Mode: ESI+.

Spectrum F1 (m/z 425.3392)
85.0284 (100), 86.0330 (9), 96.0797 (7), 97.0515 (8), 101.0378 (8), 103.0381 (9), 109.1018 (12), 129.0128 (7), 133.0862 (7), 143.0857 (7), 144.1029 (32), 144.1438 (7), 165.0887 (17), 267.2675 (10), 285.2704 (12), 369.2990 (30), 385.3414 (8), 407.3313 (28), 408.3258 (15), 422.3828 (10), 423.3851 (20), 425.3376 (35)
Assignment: Mass differences fit H2O to 407.3313. Formula candidates: C24H45N2O4+ (70% of fragment height). If right, neutral C24H44N2O4, [M+H]+. If C24H45N2O4+: assigned ions: 407.3313 C24H43N2O3+, 369.2990 C22H41O4+, 267.2675 C18H35O+, 165.0887 C5H13N2O4+, 144.1029 C7H14NO2+, 143.0857 C11H11+, 109.1018 C8H13+, 103.0381 C4H7O3+, 101.0378 C8H5+, 85.0284 C4H5O2+. Retention time: 5.7 min.

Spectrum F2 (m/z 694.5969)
97.1008 (9, C7H13+), 109.1024 (4, C8H13+), 149.1353 (4), 184.0737 (13, C9H12O4+•), 211.2090 (7), 247.1461 (4), 254.2832 (9, C17H36N+), 266.2863 (24, C18H36N+), 282.2781 (52, C18H36NO+), 283.1966 (5), 283.2808 (7), 284.2943 (93, C18H38NO+), 285.2978 (18), 300.2917 (6, C18H38NO2+), 301.2122 (5), 302.3047 (100, C18H40NO2+), 303.1696 (6), 303.3113 (28), 304.3116 (4), 331.1756 (6), 357.2847 (9), 358.2825 (4)
Assignment: Tentative composition C42H80NO6+. Retention time: 3.7 min.

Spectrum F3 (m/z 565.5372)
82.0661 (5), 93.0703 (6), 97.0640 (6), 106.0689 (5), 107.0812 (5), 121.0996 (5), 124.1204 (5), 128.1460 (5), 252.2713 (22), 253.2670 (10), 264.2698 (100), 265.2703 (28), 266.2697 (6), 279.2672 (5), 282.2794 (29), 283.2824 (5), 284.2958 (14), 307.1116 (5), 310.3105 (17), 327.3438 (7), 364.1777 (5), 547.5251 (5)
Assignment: A weak lead: Cer 36:2;O2, C36H69NO3, [M+H]+. What was isolated is the M+1 isotope of that ion. Retention time: 7.3 min.

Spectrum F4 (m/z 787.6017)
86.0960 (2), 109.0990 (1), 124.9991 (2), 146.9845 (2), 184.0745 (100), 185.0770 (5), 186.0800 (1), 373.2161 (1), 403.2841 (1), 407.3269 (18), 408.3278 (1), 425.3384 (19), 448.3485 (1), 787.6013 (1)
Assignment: Tentative composition C44H85NO8P+. What was isolated is the M+1 isotope of that ion. Retention time: 5.5 min.

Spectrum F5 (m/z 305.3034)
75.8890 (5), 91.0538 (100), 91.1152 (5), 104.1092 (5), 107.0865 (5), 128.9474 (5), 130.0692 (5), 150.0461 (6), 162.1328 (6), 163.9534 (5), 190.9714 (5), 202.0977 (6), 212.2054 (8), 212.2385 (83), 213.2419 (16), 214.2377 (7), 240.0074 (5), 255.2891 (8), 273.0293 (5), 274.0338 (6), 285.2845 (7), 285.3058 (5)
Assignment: [M]+ of C21H38N; probably Benzododecinium, CCCCCCCCCCCC[N+](C)(C)Cc1ccccc1 or a near isomer. What was isolated is the M+1 isotope of that ion. Retention time: 4.0 min.

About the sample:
Sample origin: Mus musculus
Mass spectrometer: impact
Genotype: ApoE knockout
Material: feces
Title: ApoE-Knockout Mice Hypoxia Antibiotics
Keywords: Fecal, Mouse, Hypoxia
